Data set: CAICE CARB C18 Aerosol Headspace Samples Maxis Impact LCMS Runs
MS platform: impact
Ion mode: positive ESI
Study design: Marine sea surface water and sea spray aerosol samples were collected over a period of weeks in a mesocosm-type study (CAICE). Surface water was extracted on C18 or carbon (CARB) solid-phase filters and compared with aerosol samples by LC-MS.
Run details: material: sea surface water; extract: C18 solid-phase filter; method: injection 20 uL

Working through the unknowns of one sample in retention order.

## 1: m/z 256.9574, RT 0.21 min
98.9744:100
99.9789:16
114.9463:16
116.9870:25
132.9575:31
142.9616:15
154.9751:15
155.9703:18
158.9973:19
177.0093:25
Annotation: Reads as inorganic or metal-containing ion. This scan alone may not settle the call.

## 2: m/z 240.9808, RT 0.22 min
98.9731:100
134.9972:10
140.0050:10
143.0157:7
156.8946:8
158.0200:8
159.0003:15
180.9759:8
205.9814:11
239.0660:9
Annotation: Ranked ion formulas (unconfirmed): C9H6ClN2O2S+, score 0.15.

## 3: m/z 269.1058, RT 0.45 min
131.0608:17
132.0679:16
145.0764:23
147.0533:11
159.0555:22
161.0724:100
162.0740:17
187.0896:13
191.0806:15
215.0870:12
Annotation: Ranked ion formulas (unconfirmed): C11H17N4O2S+, score 0.10.

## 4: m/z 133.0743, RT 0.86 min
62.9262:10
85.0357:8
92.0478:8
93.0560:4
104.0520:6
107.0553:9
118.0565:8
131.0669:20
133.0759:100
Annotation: Ion formula probably C8H9N2+. This scan alone may not settle the call.

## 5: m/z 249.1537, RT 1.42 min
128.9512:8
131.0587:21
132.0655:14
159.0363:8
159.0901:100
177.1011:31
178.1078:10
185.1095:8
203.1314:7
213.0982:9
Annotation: Ranked ion formulas (unconfirmed): C9H21N4O4+, score 0.40.

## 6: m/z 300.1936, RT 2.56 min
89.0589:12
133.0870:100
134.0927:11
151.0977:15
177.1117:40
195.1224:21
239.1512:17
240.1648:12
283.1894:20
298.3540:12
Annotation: Ranked ion formulas (unconfirmed): C12H31NO5P+, score 0.08. Low-mass fragments fit 89.0589 C4H9O2+.

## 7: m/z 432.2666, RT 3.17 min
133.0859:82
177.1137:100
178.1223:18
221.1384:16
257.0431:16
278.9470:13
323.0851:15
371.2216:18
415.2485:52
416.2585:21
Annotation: Unknown.

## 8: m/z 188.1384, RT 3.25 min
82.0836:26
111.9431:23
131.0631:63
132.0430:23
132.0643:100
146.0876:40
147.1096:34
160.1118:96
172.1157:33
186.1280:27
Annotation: No confident match or formula.
